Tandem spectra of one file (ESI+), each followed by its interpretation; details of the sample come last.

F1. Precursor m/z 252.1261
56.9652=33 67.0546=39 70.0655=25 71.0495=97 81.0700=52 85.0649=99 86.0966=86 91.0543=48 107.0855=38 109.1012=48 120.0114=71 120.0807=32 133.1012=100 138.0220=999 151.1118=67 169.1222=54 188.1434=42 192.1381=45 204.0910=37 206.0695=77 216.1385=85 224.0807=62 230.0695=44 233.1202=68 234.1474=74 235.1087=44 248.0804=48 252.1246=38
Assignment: Low-mass fragments fit 133.1012 C10H13+, 86.0966 C5H12N+, 85.0649 C5H9O+, 81.0700 C6H9+, 71.0495 C4H7O+. Ranked ion formulas (unconfirmed): C10H22NO4S+ (62% of fragment height). Retention time: 1.9 min.

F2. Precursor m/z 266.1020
72.0810=216(C4H10N+) 73.0286=25 101.0233=163(C4H5O3+ (*C(=O)CCC(=O)O)) 103.0541=29 120.0808=999(C8H10N+ phenylalanine immonium) 121.0841=42 131.0491=47(C9H7O+) 146.0599=40(C9H8NO+) 149.0598=22 166.0863=220(C9H12NO2+ (*NC(Cc1ccccc1)C(=O)O)) 184.0762=29 202.0863=302(C12H12NO2+ loss of CH2O2 + H2O) 220.0969=84(C12H14NO3+ loss of CH2O2) 230.0811=37 248.0915=69(C13H14NO4+ loss of H2O) 262.0958=21
Assignment: [M+H]+ of C13H15NO5, probably N-succinyl-phenylalanine, O=C(O)CCC(=O)NC(Cc1ccccc1)C(=O)O. Class: Carboxylic acids and derivatives. Confidence 0.73. Retention time: 2.0 min.
Chance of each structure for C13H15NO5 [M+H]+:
N-succinyl-phenylalanine, O=C(O)CCC(=O)NC(Cc1ccccc1)C(=O)O: 73%
other: 27%

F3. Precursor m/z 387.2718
60.0560=99 70.0654=355(C4H8N+) 71.0494=34(C4H7O+) 72.0810=112(C4H10N+) 86.0965=47(C5H12N+) 88.0757=42(C4H10NO+) 98.0600=12 112.0869=132(C5H10N3+) 115.0866=30(C5H11N2O+) 136.0758=13 140.0818=59(C6H10N3O+) 157.1085=100(C6H13N4O+) 168.1494=16(C9H18N3+) 169.1336=123(C9H17N2O+) 175.1191=31(C6H15N4O2+) 194.1293=14 196.1445=43(C10H18N3O+) 197.1285=35(C10H17N2O2+) 211.1555=287(C10H19N4O+) 212.1584=15 228.1819=53(C10H22N5O+) 231.1701=31(C11H23N2O3+) 239.1503=27(C11H19N4O2+) 256.1770=51(C11H22N5O2+) 257.1605=114(C11H21N4O3+) 274.1871=190(C11H24N5O3+) 370.2452=109(C17H32N5O4+ loss of NH3) 387.2718=999(precursor)
Assignment: C17H35N6O4+; most likely C17H34N6O4 as [M+H]+. No structure assigned. Confidence 0.98. Retention time: 2.0 min.
Chance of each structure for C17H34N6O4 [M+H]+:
Arg-Val-Ile, CCC(C)C(NC(=O)C(NC(=O)C(N)CCCN=C(N)N)C(C)C)C(=O)O: 17%
Arg-Val-Leu, CC(C)CC(NC(=O)C(NC(=O)C(N)CCCN=C(N)N)C(C)C)C(=O)O: 9%
other: 74%

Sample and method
Source given for the study: environmental samples
MS platform: Q Exactive
Preparation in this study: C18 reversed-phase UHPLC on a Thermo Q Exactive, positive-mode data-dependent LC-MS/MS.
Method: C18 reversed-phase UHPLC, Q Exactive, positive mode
Dataset: EMP 500 Metabolomics
